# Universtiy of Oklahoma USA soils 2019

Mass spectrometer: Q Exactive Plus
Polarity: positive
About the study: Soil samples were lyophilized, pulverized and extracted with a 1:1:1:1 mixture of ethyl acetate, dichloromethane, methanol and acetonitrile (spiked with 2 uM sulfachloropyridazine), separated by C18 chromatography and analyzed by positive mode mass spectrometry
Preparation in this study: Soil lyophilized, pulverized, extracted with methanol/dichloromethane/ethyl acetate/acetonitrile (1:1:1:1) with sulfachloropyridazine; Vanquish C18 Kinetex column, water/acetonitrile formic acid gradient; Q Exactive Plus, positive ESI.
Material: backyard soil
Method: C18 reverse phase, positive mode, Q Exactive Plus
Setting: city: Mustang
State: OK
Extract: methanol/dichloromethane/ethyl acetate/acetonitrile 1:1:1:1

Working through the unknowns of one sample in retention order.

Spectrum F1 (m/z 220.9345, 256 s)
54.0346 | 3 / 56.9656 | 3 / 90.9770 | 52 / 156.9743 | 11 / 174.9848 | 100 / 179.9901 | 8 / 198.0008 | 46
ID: Likely inorganic or metal-containing ion.

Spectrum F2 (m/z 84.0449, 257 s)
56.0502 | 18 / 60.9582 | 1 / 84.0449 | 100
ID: Losses from the precursor: CO to 56.0502. Likely formula C4H5NO ([M+H]+, ion C4H6NO+). A better scan would help confirm this.

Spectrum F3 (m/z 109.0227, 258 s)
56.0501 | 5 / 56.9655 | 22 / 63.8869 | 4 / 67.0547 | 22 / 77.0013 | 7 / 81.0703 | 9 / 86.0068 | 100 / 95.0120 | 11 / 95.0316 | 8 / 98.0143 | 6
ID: Not annotated.

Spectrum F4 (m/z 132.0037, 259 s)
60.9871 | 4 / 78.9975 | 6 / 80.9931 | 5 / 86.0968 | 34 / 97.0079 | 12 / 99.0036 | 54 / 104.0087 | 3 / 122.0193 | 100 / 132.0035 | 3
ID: Likely magnesium adduct ion: MgC4H5O2Na+.

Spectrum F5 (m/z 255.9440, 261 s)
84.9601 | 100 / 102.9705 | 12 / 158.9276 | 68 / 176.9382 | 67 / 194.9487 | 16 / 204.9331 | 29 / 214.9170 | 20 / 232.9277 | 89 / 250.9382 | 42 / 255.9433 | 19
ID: Likely inorganic or metal-containing ion.

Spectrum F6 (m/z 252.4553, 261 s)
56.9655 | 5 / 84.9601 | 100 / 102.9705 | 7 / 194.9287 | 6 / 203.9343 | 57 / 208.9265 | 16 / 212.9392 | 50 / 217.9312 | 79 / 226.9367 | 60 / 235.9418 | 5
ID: Likely inorganic or metal-containing ion.

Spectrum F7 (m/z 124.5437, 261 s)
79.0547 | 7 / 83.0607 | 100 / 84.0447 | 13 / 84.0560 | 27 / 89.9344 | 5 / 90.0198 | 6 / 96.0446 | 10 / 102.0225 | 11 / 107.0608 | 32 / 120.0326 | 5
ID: No annotation.

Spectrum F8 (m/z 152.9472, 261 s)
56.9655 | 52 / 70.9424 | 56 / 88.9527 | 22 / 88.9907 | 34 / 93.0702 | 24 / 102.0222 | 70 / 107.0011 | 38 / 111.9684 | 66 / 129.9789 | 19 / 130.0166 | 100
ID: Unassigned.

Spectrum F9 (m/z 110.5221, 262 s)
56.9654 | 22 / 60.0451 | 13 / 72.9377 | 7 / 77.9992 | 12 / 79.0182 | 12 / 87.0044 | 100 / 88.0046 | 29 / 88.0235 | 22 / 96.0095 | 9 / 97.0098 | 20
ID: Unassigned.

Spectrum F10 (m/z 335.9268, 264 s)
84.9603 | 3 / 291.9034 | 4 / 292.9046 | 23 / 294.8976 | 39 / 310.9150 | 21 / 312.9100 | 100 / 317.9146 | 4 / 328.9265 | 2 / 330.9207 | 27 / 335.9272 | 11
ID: Likely inorganic or metal-containing ion.

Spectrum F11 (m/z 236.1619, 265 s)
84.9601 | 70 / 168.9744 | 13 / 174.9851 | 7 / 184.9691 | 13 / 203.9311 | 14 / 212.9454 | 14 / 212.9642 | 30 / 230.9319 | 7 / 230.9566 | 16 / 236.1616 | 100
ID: Likely inorganic or metal-containing ion.

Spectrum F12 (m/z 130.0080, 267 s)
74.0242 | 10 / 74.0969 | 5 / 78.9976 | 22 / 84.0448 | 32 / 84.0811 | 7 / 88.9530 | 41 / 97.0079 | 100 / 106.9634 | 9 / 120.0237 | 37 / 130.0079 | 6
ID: Unknown.

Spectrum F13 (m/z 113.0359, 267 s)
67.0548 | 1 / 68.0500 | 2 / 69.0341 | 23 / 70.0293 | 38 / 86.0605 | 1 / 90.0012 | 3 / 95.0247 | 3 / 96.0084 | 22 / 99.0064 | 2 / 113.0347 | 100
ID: Losses from the precursor: NH3 to 96.0084, HNCO to 70.0293. Main product ions: 96.0084 C4H2NO2+, 95.0247 C4H3N2O+, 70.0293 C3H4NO+. [M+H]+ of C4H4N2O2; best candidate, uncertain: Uracil, O=c1cc[nH]c(=O)[nH]1.
Ranked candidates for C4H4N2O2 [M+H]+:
Uracil, O=c1cc[nH]c(=O)[nH]1 52%
something else 48%

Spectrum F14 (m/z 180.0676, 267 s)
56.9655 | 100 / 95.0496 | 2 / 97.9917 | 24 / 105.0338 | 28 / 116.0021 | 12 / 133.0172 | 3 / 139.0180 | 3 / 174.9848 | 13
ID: Likely calcium adduct ion: CaC6H15NONa+.

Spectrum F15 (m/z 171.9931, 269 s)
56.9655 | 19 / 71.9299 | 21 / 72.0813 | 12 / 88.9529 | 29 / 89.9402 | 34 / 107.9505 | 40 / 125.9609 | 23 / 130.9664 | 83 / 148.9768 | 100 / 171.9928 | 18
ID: Likely inorganic or metal-containing ion.

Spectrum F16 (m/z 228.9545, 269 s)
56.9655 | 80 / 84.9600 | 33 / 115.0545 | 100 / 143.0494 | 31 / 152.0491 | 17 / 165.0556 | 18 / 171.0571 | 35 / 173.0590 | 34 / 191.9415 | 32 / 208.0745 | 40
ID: Ion formula probably C6H4Cl2N2NaO2+.

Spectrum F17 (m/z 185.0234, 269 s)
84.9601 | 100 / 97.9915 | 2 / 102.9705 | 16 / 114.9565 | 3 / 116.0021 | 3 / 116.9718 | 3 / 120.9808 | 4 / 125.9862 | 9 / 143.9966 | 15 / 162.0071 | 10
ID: Likely calcium adduct ion: CaC5H9N2O3+.

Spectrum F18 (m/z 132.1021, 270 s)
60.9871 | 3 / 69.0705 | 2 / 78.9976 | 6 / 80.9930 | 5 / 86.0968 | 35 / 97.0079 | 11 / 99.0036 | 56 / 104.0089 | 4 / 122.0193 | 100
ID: Losses from the precursor: CH2O2 to 86.0968. Composition C6H14NO2+; not identified further. Some main peaks are unassigned, so the spectrum may be mixed.

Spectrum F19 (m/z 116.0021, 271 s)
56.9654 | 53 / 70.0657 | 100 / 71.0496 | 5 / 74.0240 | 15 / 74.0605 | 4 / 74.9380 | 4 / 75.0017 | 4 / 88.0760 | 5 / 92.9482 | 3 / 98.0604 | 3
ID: No annotation.

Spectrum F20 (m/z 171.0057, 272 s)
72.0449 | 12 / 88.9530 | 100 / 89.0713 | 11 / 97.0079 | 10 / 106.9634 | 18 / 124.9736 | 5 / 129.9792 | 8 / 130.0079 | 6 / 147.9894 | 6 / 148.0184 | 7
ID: Not annotated.

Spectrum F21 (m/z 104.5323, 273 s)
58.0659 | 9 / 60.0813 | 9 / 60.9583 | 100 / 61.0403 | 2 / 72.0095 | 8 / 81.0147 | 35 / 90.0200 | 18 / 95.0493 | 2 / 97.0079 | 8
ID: No annotation.

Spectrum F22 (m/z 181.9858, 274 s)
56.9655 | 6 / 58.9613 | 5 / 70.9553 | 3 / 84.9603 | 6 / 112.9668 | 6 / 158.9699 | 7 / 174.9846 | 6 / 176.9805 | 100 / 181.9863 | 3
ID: Likely inorganic or metal-containing ion.

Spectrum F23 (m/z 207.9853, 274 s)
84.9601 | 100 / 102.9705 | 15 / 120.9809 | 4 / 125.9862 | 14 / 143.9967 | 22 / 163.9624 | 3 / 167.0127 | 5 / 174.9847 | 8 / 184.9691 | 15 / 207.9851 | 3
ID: Likely inorganic or metal-containing ion.

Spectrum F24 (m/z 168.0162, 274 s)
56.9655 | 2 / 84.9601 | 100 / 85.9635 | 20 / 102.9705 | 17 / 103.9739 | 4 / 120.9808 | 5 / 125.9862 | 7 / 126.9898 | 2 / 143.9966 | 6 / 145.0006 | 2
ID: Likely inorganic or metal-containing ion.

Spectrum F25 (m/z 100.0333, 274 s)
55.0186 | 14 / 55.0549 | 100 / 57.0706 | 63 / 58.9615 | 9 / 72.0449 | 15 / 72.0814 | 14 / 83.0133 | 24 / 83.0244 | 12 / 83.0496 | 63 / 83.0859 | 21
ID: By mass alone: 55.0549 C4H7+.

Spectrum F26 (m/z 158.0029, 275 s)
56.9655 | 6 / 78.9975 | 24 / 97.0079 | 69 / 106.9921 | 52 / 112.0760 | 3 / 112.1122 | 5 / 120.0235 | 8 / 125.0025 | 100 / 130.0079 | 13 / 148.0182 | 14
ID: Losses from the precursor: CO to 130.0079.

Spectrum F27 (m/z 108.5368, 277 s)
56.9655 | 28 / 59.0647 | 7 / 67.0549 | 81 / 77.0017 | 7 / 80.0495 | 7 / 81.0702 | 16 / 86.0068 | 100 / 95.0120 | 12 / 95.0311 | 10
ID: Unassigned.

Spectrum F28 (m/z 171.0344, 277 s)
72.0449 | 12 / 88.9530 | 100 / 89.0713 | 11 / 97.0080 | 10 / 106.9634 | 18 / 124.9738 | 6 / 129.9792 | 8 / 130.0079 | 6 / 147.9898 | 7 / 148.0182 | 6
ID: Not annotated.

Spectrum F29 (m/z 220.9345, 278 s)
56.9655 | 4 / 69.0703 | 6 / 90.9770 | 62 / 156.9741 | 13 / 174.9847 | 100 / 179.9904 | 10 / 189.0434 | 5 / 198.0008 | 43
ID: Likely inorganic or metal-containing ion.

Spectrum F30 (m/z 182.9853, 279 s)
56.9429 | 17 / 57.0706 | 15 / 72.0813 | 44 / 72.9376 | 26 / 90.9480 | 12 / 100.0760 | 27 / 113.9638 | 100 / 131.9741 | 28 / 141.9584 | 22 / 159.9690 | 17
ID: Likely iron adduct ion: FeC5H7N2O2+.

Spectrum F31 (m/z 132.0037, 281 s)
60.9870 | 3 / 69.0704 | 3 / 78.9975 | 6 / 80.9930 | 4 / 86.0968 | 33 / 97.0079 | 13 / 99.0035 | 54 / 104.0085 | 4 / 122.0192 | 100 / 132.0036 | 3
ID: Likely magnesium adduct ion: MgC4H5O2Na+.

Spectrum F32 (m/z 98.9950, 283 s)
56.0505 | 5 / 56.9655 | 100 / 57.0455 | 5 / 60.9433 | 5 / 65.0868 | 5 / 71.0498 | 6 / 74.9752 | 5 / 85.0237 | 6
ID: Likely inorganic or metal-containing ion. A better scan would help confirm this.

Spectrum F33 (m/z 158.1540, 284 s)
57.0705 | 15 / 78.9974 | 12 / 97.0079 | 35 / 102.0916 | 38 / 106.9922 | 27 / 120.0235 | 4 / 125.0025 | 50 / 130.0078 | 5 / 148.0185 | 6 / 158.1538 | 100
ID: Losses from the precursor: C4H8 to 102.0916. Fragment formulas: 102.0916 C5H12NO+, 57.0705 C4H9+. Likely formula C9H19NO ([M+H]+, ion C9H20NO+).

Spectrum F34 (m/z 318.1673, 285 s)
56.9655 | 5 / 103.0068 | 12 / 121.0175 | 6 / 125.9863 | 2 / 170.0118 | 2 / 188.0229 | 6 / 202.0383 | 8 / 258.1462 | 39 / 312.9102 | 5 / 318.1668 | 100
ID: Likely calcium adduct ion: CaC10H29N3O4Na+.
